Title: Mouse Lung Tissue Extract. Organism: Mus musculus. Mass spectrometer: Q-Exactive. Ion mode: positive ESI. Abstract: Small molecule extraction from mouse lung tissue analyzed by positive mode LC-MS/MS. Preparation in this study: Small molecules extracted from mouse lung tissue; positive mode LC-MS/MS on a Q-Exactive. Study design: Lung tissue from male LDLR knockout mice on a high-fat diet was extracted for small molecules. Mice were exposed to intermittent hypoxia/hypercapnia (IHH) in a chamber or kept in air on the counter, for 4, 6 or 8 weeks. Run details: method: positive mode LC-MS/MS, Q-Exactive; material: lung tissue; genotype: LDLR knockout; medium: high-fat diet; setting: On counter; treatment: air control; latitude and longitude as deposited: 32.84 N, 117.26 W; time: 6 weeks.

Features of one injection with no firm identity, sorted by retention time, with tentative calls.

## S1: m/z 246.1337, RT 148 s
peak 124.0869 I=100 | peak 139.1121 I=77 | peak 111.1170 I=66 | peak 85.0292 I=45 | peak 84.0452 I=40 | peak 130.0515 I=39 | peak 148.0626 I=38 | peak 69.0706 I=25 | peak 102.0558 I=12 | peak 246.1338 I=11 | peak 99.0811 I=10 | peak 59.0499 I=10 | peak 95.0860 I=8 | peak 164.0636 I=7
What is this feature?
C11H20NO5+; most likely C11H19NO5 as [M+H]+. No structure assigned.
Chance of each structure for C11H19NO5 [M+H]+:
- Glu-C6:0, CCCCCC(=O)NC(CCC(=O)O)C(=O)O 18%
- 2-(3-methylpentanoylamino)pentanedioic acid, CCC(C)CC(=O)NC(CCC(=O)O)C(=O)O 13%
- 2-(2-ethylbutanoylamino)pentanedioic acid, CCC(CC)C(=O)NC(CCC(=O)O)C(=O)O 7%
- not listed 62%
Peak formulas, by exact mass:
- 59.0499: C3H7O+
- 69.0706: C5H9+
- 84.0452: C4H6NO+
- 85.0292: C4H5O2+
- 95.0860: C7H11+
- 99.0811: C6H11O+
- 102.0558: C4H8NO2+
- 111.1170: C8H15+
- 139.1121: C9H15O+
- 246.1338: precursor

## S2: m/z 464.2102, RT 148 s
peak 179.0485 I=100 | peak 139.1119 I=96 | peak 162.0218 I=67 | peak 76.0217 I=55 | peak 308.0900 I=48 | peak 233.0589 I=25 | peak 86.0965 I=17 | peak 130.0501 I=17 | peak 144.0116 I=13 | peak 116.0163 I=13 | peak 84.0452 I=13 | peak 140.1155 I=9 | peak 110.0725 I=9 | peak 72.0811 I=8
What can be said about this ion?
[M+H]+ of C19H33N3O8S; probably 4-hydroxynonenal glutathione, CCCCCC(O)C(CC=O)SCC(NC(=O)CCC(N)C(=O)O)C(=O)NCC(=O)O or a near isomer. Likely class: Carboxylic acids and derivatives.
Chance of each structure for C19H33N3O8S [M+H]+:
- GSHNA, CCCCCC1OC(O)CC1SCC(NC(=O)CCC(N)C(=O)O)C(=O)NCC(=O)O 30%
- 4-hydroxynonenal glutathione, CCCCCC(O)C(CC=O)SCC(NC(=O)CCC(N)C(=O)O)C(=O)NCC(=O)O 29%
- not listed 41%
Peak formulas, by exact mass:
- 72.0811: C4H10N+
- 76.0217: C2H6NS+
- 84.0452: C4H6NO+
- 86.0965: C5H12N+
- 116.0163: C4H6NOS+
- 130.0501: C5H8NO3+
- 139.1119: C9H15O+
- 144.0116: C5H6NO2S+
- 162.0218: C5H8NO3S+
- 308.0900: C10H18N3O6S+

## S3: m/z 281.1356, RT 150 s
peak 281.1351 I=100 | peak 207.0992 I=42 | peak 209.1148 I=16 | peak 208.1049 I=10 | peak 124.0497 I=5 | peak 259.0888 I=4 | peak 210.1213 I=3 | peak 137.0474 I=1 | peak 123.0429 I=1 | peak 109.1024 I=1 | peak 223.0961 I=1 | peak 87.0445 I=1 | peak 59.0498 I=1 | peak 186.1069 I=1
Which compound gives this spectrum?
Tentative composition C13H22NaO5+.
Peak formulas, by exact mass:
- 207.0992: C10H16NaO3+
- 209.1148: C10H18NaO3+
- 281.1351: precursor

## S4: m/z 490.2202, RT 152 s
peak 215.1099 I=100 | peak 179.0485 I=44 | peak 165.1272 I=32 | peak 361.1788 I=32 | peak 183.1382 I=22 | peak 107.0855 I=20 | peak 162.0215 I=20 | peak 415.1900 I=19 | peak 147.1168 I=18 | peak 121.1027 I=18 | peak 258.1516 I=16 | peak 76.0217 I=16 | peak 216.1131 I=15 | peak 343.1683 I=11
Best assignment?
Precursor loses C2H5NO2 to 415.1900, C5H7NO3 to 361.1788. Low-mass fragments fit 147.1168 C11H15+, 107.0855 C8H11+. No formula scored well. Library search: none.

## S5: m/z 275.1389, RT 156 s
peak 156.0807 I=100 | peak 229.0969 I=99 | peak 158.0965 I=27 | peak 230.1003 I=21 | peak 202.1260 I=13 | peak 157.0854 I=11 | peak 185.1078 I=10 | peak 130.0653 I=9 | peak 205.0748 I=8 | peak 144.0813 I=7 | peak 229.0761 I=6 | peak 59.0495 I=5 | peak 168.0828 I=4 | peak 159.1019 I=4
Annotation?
Tentative composition C15H19N2O3+.
Peak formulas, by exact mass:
- 59.0495: C3H7O+
- 130.0653: C9H8N+
- 144.0813: C10H10N+
- 156.0807: C11H10N+
- 158.0965: C11H12N+
- 185.1078: C12H13N2+
- 205.0748: C14H9N2+
- 229.0969: C13H13N2O2+

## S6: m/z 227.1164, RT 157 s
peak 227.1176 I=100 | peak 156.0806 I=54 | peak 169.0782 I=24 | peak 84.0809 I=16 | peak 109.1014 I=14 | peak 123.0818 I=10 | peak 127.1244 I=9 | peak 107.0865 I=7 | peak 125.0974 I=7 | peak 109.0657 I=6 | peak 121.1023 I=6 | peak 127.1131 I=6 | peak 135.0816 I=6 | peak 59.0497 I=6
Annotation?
Low-mass fragments fit 156.0806 C11H10N+, 135.0816 C9H11O+, 121.1023 C9H13+, 109.1014 C8H13+, 109.0657 C7H9O+, 107.0865 C8H11+, 84.0809 C5H10N+, 59.0497 C3H7O+. Possible markers: 84.0809 (lysine or pipecolate immonium). No formula scored well. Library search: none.

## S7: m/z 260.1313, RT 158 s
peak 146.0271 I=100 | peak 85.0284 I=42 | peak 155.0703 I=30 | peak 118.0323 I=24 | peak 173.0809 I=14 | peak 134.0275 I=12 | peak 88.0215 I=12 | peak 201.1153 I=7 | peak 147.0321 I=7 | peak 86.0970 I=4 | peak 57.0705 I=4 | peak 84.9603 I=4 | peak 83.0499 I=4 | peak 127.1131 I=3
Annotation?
Tentative composition C12H22NO3S+.
Peak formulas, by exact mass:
- 85.0284: C4H5O2+
- 88.0215: C3H6NS+
- 118.0323: C4H8NOS+
- 134.0275: C4H8NO2S+
- 146.0271: C5H8NO2S+
- 155.0703: C8H11O3+

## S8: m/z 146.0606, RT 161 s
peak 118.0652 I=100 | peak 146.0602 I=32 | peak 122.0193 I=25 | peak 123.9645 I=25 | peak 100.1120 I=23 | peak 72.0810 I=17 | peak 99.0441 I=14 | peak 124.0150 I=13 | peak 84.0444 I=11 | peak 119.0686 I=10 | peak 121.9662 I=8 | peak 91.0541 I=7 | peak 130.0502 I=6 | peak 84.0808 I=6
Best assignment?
Ion formula C9H8NO+; adduct and structure open.

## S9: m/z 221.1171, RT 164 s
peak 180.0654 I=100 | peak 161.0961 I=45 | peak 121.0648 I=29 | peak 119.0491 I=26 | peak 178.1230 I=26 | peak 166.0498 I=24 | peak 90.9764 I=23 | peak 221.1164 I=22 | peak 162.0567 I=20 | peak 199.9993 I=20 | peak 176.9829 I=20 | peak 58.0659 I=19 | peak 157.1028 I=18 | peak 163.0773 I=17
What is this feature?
Ion formula C13H17O3+; adduct and structure open. Some main peaks are unassigned, so the spectrum may be mixed.

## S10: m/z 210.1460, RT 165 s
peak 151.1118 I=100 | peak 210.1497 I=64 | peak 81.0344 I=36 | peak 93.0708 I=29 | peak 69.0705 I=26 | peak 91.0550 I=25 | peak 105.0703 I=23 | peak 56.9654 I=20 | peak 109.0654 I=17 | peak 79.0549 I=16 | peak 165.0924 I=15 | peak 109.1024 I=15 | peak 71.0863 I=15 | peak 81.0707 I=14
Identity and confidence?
Low-mass fragments fit 71.0863 C5H11+, 69.0705 C5H9+. No formula scored well. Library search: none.

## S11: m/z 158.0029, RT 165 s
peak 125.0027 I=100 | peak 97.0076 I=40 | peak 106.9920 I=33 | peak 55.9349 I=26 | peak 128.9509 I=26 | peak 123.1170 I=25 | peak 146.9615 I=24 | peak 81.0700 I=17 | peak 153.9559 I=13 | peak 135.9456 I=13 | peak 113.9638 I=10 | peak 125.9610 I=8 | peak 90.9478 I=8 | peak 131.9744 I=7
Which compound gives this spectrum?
No formula scored well. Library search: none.

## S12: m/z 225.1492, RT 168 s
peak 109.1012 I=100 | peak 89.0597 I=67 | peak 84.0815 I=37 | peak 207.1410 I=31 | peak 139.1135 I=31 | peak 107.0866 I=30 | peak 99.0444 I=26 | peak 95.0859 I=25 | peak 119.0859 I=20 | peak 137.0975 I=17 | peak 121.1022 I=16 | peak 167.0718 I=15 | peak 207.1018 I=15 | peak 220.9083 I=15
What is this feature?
Low-mass fragments fit 121.1022 C9H13+, 119.0859 C9H11+, 109.1012 C8H13+, 107.0866 C8H11+, 95.0859 C7H11+, 89.0597 C4H9O2+. Possible markers: 89.0597 (polyethylene glycol unit). No formula scored well. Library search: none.

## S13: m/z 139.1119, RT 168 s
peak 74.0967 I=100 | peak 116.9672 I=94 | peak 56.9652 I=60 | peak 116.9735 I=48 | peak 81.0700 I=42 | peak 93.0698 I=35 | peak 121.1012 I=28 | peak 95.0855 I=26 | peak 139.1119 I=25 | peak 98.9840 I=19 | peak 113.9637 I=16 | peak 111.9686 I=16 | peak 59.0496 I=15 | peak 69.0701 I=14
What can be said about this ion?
Ion formula C9H15O+; adduct and structure open. Some main peaks are unassigned, so the spectrum may be mixed.

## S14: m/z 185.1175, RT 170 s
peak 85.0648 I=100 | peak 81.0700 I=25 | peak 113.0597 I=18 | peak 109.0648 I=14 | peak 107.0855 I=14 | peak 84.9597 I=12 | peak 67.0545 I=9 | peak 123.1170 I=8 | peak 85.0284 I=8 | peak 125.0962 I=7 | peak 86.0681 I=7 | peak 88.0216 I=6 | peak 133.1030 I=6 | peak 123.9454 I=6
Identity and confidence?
Ion formula C10H17O3+; adduct and structure open.
Chance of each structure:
- 5-(2,5-dihydroxyhexyl)oxolan-2-one, CC(O)CCC(O)CC1CCC(=O)O1 as [M+H-H2O]+ 30%
- CC(=O)CC1C(CC(=O)O)C1(C)C as [M+H]+ 4%
- not listed 66%
Peak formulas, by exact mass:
- 67.0545: C5H7+
- 81.0700: C6H9+
- 85.0284: C4H5O2+
- 85.0648: C5H9O+
- 107.0855: C8H11+
- 109.0648: C7H9O+
- 113.0597: C6H9O2+
- 123.1170: C9H15+
- 125.0962: C8H13O+

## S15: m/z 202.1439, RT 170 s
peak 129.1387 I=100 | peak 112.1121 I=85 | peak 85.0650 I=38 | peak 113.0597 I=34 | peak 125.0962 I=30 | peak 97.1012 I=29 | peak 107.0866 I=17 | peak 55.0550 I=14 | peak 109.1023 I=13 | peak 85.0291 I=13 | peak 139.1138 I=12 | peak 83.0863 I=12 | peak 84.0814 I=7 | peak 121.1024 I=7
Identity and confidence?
Tentative composition C10H20NO3+.
Peak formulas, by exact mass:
- 55.0550: C4H7+
- 83.0863: C6H11+
- 85.0291: C4H5O2+
- 85.0650: C5H9O+
- 97.1012: C7H13+
- 107.0866: C8H11+
- 109.1023: C8H13+
- 113.0597: C6H9O2+
- 121.1024: C9H13+
- 125.0962: C8H13O+
